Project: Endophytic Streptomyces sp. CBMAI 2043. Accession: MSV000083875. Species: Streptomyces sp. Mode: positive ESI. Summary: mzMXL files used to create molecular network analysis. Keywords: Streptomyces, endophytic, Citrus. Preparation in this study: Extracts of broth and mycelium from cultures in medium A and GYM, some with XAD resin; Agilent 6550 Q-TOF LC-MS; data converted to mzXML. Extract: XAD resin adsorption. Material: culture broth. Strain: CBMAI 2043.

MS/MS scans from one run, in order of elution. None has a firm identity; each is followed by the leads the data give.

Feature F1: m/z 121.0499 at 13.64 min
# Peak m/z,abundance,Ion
52.020,1,
56.964,9,
67.030,12,C3H3N2+ (loss of C2H2N2)
80.049,2,
81.045,1,C4H5N2+ (loss of CN2)
83.061,2,
94.041,26,C4H4N3+ (loss of HCN)
95.073,1,
106.064,1,
121.051,100,precursor
Interpretation: Ion formula probably C5H5N4+. This spectrum alone may not be enough to confirm it.
Structure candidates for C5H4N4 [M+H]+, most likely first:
Purine, c1ncc2nc[nH]c2n1, p=0.51
not listed, p=0.49

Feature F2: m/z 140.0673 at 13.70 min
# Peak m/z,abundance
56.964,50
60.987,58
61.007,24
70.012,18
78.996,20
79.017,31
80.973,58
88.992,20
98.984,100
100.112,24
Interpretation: No confident formula. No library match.

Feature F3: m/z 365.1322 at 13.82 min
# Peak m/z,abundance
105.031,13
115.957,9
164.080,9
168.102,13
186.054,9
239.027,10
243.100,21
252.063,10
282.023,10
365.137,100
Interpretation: Ion formula probably C20H22NaO5+.

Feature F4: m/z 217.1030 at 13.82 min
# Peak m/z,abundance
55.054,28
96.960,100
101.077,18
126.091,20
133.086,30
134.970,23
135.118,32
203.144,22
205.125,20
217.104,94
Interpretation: Small ions: 55.054 C4H7+. No confident formula. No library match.

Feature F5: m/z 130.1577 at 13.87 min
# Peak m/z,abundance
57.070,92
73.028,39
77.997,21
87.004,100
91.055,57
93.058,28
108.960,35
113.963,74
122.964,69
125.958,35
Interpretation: Ion formula probably C8H20N+. Some main peaks are unassigned, so the spectrum may be mixed.

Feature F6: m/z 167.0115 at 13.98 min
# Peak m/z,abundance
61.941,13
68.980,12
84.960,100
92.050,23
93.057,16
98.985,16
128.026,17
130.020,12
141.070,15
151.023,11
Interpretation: No confident formula. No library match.

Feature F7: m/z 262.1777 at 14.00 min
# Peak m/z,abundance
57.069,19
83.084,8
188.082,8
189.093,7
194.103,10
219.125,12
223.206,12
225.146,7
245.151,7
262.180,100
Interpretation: Composition C16H24NO2+; not identified further.

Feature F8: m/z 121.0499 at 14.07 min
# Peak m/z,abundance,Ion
52.017,9,
56.963,3,
67.029,15,C3H3N2+ (loss of C2H2N2)
68.036,3,
80.049,3,
83.059,3,
94.040,48,C4H4N3+ (loss of HCN)
95.043,4,
106.072,4,
121.051,100,precursor
Interpretation: Likely formula C5H4N4 ([M+H]+, ion C5H5N4+). This scan alone may not settle the call.
Structure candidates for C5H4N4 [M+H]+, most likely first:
Purine, c1ncc2nc[nH]c2n1, p=0.34
1H-pyrrolo[2,3-d]imidazol-5-imine, N=C1C=c2[nH]cnc2=N1, p=0.05
2-(1H-azirin-2-yl)-1,3,5-triazine, C1=C(c2ncncn2)N1, p=0.04
2,4,7,8-tetrazabicyclo[4.2.1]nona-1(8),2,4,6(9)-tetraene, C1=NC=Nc2cc1[nH]n2, p=0.03
not listed, p=0.54

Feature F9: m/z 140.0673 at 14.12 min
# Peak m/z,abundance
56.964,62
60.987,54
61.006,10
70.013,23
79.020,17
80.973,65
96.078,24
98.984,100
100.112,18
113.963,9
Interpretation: Losses from the precursor: CO2 to 96.078. No confident formula. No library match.

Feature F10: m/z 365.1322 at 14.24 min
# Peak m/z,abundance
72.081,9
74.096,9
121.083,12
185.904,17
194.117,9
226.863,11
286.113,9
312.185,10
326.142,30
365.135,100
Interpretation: Small ions: 74.096 C4H12N+, 72.081 C4H10N+. No confident formula. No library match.

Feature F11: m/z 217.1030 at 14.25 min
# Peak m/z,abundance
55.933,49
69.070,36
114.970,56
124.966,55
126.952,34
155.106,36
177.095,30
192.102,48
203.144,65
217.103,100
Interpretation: Small ions: 69.070 C5H9+. No confident formula. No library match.

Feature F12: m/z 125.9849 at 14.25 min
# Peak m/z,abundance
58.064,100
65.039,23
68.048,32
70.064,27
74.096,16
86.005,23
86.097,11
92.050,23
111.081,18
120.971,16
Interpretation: No confident formula. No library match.

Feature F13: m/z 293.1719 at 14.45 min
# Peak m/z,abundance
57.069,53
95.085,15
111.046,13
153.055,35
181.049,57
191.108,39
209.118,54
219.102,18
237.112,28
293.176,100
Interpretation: Losses from the precursor: C4H8 to 237.112. Candidate ion formulas, none certain: C17H25O4+ (52% of fragment height). If right, neutral C17H24O4, [M+H]+. Assuming C17H25O4+: peaks explained: 237.112 C13H17O4+, 219.102 C13H15O3+, 209.118 C12H17O3+, 191.108 C12H15O2+, 181.049 C9H9O4+, 153.055 C8H9O3+, 57.069 C4H9+. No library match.

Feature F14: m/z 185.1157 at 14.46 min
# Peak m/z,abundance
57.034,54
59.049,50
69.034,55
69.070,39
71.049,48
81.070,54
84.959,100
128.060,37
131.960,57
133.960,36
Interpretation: Ion formula probably C10H17O3+. Some main peaks are unassigned, so the spectrum may be mixed.

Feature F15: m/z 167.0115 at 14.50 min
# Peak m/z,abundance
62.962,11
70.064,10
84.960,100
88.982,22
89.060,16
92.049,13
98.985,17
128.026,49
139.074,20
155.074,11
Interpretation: Small ions: 92.049 C6H6N+. No confident formula. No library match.

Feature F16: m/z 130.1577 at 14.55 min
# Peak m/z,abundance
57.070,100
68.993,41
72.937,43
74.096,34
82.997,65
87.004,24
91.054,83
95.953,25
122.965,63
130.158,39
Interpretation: Composition C8H20N+; not identified further. Some main peaks are unassigned, so the spectrum may be mixed.

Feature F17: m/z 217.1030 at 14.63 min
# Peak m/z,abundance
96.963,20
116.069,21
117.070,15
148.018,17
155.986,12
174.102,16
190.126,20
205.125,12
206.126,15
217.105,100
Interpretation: Small ions: 117.070 C9H9+. No confident formula. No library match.

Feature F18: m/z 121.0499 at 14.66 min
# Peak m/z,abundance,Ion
53.036,2,
55.054,2,
56.964,13,
67.029,3,C3H3N2+ (loss of C2H2N2)
70.013,2,
80.062,2,
94.041,45,C4H4N3+ (loss of HCN)
95.040,3,
106.064,2,
121.051,100,precursor
Interpretation: Likely formula C5H4N4 ([M+H]+, ion C5H5N4+). This spectrum alone may not be enough to confirm it.
Structure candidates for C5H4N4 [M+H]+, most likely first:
Purine, c1ncc2nc[nH]c2n1, p=0.51
not listed, p=0.49

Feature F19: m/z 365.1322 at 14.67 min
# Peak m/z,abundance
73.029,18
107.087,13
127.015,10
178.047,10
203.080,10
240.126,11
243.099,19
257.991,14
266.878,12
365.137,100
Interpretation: Ion formula probably C20H22NaO5+.

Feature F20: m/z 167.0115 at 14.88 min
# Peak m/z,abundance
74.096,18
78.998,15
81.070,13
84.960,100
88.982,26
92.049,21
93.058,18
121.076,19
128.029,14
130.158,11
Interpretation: Small ions: 92.049 C6H6N+. No confident formula. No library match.

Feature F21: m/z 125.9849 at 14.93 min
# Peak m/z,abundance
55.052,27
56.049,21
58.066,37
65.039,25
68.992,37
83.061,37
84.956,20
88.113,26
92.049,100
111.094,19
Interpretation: No confident formula. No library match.

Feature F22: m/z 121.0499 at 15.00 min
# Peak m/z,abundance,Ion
52.018,3,C3H2N+ (loss of C2H3N3)
56.964,11,
60.960,2,
67.029,19,C3H3N2+ (loss of C2H2N2)
70.012,2,
84.079,2,
94.040,32,C4H4N3+ (loss of HCN)
95.046,4,
107.074,4,
121.051,100,precursor
Interpretation: Tentatively Purine, c1ncc2nc[nH]c2n1 (C5H4N4, [M+H]+).
Structure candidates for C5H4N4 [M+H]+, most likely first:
Purine, c1ncc2nc[nH]c2n1, p=0.70
2,4,7,8-tetrazabicyclo[4.2.1]nona-1(8),2,4,6(9)-tetraene, C1=NC=Nc2cc1[nH]n2, p=0.03
not listed, p=0.27

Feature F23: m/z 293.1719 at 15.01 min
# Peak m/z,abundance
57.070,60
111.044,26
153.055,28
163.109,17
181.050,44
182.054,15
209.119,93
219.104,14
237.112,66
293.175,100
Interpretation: Losses from the precursor: C4H8 to 237.112. Small ions: 57.070 C4H9+. No confident formula. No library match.

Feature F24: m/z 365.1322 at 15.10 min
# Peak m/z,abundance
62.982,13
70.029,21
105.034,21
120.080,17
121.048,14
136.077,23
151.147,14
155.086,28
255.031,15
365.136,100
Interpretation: Small ions: 155.086 C12H11+, 151.147 C11H19+, 120.080 C8H10N+, 70.029 C3H4NO+. No confident formula. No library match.

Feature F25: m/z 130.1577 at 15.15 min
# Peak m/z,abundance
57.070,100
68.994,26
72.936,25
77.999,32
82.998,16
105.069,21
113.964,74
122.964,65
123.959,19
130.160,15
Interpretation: Ion formula probably C8H20N+. This scan alone may not settle the call. Some main peaks are unassigned, so the spectrum may be mixed.

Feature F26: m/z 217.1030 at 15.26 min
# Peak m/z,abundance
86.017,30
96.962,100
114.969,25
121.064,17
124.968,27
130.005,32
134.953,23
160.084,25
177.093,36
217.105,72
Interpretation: Ion formula probably C8H18NaO5+. This spectrum alone may not be enough to confirm it. Some main peaks are unassigned, so the spectrum may be mixed.

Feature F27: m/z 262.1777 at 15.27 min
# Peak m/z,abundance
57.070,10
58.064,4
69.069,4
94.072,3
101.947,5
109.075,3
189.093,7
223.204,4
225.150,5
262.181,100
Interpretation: Composition C16H24NO2+; not identified further.

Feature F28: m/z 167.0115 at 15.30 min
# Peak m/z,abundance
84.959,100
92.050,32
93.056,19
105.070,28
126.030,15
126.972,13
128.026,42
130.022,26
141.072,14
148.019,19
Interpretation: Small ions: 92.050 C6H6N+. No confident formula. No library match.

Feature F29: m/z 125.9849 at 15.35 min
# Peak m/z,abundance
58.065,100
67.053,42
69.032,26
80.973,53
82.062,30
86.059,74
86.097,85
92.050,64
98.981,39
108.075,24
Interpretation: No confident formula. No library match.

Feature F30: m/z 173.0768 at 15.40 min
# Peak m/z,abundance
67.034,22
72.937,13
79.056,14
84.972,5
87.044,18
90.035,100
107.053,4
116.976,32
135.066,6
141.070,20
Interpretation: No confident formula. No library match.

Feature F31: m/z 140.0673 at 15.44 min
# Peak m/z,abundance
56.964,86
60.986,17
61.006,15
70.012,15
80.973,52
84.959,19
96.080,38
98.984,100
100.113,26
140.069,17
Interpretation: No confident formula. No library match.

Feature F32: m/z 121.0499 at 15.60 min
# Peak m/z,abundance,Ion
53.038,3,
56.965,8,
60.957,2,
67.029,13,C3H3N2+ (loss of C2H2N2)
80.050,4,
83.060,3,
94.041,40,C4H4N3+ (loss of HCN)
95.043,3,
107.071,4,
121.051,100,precursor
Interpretation: Tentatively Purine, c1ncc2nc[nH]c2n1 (C5H4N4, [M+H]+).
Structure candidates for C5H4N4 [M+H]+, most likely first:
Purine, c1ncc2nc[nH]c2n1, p=0.68
2,4,7,8-tetrazabicyclo[4.2.1]nona-1(8),2,4,6(9)-tetraene, C1=NC=Nc2cc1[nH]n2, p=0.03
not listed, p=0.29

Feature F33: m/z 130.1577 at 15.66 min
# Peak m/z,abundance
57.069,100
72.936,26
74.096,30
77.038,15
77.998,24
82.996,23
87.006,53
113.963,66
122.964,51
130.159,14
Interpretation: Ion formula probably C8H20N+. Some main peaks are unassigned, so the spectrum may be mixed.

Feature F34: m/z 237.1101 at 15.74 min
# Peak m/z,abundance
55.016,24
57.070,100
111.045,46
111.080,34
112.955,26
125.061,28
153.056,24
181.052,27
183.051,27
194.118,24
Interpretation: Composition C13H17O4+; not identified further. Some main peaks are unassigned, so the spectrum may be mixed.
